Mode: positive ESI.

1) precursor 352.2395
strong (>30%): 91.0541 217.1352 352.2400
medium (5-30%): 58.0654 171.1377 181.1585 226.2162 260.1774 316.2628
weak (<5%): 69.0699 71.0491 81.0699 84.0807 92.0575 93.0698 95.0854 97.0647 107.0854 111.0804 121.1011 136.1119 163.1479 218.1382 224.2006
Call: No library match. No confident formula. Precursor loses HCl to 316.2628. By mass alone: 163.1479 C12H19+, 136.1119 C9H14N+, 121.1011 C9H13+, 95.0854 C7H11+, 91.0541 C7H7+, 81.0699 C6H9+, 71.0491 C4H7O+, 58.0654 C3H8N+. RT = 315 s

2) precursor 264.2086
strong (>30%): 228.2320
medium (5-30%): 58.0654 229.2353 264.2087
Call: C14H31ClNO+; most likely C14H30ClNO as [M+H]+. No structure assigned. Likely class: Organonitrogen compounds. Confidence 0.78. RT = 315 s

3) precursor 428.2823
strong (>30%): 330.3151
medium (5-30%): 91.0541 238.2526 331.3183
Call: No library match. Ranked ion formulas (unconfirmed): C23H42NO4S+ (85% of fragment height). If right, neutral C23H41NO4S, [M+H]+. By mass alone: 91.0541 C7H7+. RT = 318 s

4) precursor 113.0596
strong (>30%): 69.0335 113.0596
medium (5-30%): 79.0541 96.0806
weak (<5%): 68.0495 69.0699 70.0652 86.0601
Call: Main product ions: 69.0699 C5H9+, 69.0335 C4H5O+. Tentatively (Hydroxyethyl)methacrylate, C=C(C)C(=O)OCCO (C6H10O3, [M+H-H2O]+). Confidence 0.67. RT = 332 s.
Ranked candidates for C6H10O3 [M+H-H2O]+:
  (Hydroxyethyl)methacrylate, C=C(C)C(=O)OCCO 0.67
  none of these 0.33

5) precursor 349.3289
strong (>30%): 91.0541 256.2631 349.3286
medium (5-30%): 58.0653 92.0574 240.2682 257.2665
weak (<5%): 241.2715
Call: C23H42NO+; most likely C23H42NO as [M]+. No structure assigned. Likely class: Benzene and substituted derivatives. What was isolated is the M+1 isotope of that ion. Confidence 0.86. RT = 335 s

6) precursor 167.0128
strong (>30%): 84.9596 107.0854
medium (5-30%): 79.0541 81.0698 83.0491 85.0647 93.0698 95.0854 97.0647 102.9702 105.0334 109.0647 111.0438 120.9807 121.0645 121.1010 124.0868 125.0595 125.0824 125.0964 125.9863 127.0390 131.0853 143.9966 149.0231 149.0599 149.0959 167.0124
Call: Probably not a sample metabolite as such: calcium adduct ion, CaC5H7N2O2+. Confidence 0.54. RT = 337 s

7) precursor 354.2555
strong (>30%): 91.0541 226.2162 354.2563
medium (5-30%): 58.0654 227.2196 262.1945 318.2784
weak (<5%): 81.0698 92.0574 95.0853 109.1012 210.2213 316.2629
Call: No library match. No confident formula. Precursor loses HCl to 318.2784. By mass alone: 95.0853 C7H11+, 91.0541 C7H7+, 81.0698 C6H9+, 58.0654 C3H8N+. RT = 339 s

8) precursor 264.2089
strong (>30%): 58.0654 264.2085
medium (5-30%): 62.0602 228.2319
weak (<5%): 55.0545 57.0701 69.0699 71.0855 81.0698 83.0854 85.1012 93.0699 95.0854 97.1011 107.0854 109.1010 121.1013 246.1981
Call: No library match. No confident formula. Precursor loses HCl to 228.2319. By mass alone: 95.0854 C7H11+, 83.0854 C6H11+, 71.0855 C5H11+, 69.0699 C5H9+, 62.0602 C2H8NO+, 58.0654 C3H8N+, 57.0701 C4H9+, 55.0545 C4H7+. RT = 340 s

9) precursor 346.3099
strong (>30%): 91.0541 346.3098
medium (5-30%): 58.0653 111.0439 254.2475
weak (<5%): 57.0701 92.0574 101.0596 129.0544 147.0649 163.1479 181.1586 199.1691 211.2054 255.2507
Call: Fragment formulas: 254.2475 C16H32NO+, 91.0541 C7H7+. [M]+ of C23H40NO; a weak lead is CC(=O)CCCCCCCCCCCC[N+](C)(C)Cc1ccccc1 or something close to it. Confidence 0.68. RT = 342 s.
Ranked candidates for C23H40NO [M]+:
  CC(=O)CCCCCCCCCCCC[N+](C)(C)Cc1ccccc1 0.68
  none of these 0.32

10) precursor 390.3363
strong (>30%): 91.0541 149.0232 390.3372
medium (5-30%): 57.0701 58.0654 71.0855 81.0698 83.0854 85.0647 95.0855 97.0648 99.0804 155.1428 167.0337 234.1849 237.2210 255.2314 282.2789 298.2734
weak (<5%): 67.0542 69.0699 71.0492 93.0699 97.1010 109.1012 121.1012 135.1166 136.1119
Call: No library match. No confident formula. By mass alone: 99.0804 C6H11O+, 97.0648 C6H9O+, 95.0855 C7H11+, 91.0541 C7H7+, 81.0698 C6H9+, 71.0855 C5H11+, 58.0654 C3H8N+, 57.0701 C4H9+. RT = 342 s

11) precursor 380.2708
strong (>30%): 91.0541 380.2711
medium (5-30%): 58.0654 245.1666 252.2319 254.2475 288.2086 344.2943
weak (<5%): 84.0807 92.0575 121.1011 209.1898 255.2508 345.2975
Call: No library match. No confident formula. Precursor loses HCl to 344.2943. By mass alone: 91.0541 C7H7+, 58.0654 C3H8N+. RT = 347 s

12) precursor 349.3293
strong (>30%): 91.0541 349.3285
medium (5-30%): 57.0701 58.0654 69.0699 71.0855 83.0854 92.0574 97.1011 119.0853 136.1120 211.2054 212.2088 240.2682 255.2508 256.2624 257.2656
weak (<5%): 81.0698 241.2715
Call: C23H42NO+; most likely C23H42NO as [M]+. No structure assigned. Likely class: Benzene and substituted derivatives. What was isolated is the M+1 isotope of that ion. Confidence 0.85. RT = 348 s

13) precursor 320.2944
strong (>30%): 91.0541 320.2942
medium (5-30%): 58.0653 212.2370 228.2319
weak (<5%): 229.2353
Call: C21H38NO+; most likely C21H38NO as [M]+. No structure assigned. Likely class: Benzene and substituted derivatives. Confidence 0.94. RT = 349 s.
Ranked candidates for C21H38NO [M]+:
  benzyl-(12-hydroxydodecyl)-dimethylazanium, C[N+](C)(CCCCCCCCCCCCO)Cc1ccccc1 0.30
  benzyl-(2-hydroxydodecyl)-dimethylazanium, CCCCCCCCCCC(O)C[N+](C)(C)Cc1ccccc1 0.12
  benzyl-(11-hydroxydodecyl)-dimethylazanium, CC(O)CCCCCCCCCC[N+](C)(C)Cc1ccccc1 0.10
  none of these 0.48

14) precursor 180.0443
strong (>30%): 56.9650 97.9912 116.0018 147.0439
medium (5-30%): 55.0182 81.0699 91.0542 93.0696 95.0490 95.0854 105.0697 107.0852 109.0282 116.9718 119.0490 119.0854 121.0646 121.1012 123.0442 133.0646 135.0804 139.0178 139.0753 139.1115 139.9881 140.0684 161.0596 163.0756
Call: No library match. No confident formula. By mass alone: 105.0697 C8H9+, 55.0182 C3H3O+. RT = 350 s

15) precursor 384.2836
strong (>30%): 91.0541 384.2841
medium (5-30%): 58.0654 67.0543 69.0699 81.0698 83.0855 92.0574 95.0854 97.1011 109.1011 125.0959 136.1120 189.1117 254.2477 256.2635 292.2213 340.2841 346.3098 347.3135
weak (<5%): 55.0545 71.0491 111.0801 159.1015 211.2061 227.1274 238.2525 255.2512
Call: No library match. No confident formula. By mass alone: 136.1120 C9H14N+, 109.1011 C8H13+, 95.0854 C7H11+, 91.0541 C7H7+, 83.0855 C6H11+, 81.0698 C6H9+, 67.0543 C5H7+, 58.0654 C3H8N+. RT = 351 s

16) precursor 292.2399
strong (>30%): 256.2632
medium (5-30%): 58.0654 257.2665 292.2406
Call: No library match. Ranked ion formulas (unconfirmed): C16H35ClNO+ (86% of fragment height). Precursor loses HCl to 256.2632. By mass alone: 58.0654 C3H8N+. RT = 352 s

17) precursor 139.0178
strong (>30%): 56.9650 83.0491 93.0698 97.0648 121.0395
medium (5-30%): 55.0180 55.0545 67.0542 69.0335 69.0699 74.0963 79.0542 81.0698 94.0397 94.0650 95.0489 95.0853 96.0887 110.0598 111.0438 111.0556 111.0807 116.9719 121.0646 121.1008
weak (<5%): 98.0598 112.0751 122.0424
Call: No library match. No confident formula. By mass alone: 94.0397 C4H4N3+, 55.0545 C4H7+. RT = 353 s

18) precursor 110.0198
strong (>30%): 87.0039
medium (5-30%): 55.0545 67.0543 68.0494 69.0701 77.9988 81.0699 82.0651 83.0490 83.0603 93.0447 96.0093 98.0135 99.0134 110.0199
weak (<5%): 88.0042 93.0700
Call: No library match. No confident formula. RT = 360 s

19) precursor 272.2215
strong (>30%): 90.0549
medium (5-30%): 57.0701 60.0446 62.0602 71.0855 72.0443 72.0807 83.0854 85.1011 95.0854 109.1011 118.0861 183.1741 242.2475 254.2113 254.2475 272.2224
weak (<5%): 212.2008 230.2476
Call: Main product ions: 254.2113 C15H28NO2+, 90.0549 C3H8NO2+, 72.0443 C3H6NO+, 57.0701 C4H9+. [M+H]+ of C15H29NO3; a weak lead is 3-(dodecanoylamino)propanoic acid, CCCCCCCCCCCC(=O)NCCC(=O)O or something close to it. Confidence 0.69. RT = 360 s.
Ranked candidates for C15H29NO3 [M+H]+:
  3-(dodecanoylamino)propanoic acid, CCCCCCCCCCCC(=O)NCCC(=O)O 0.69
  N-Dodecanoyl-N-methylglycine, CCCCCCCCCCCC(=O)N(C)CC(=O)O 0.03
  none of these 0.28

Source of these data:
Source given for the study: built environment
Mass spectrometer: Q Exactive
Method: C18 positive ESI Q Exactive Plus
Material: metal surface swab
Extract: 50% ethanol
Surface location: door_handle_lab
Setting: research building
Data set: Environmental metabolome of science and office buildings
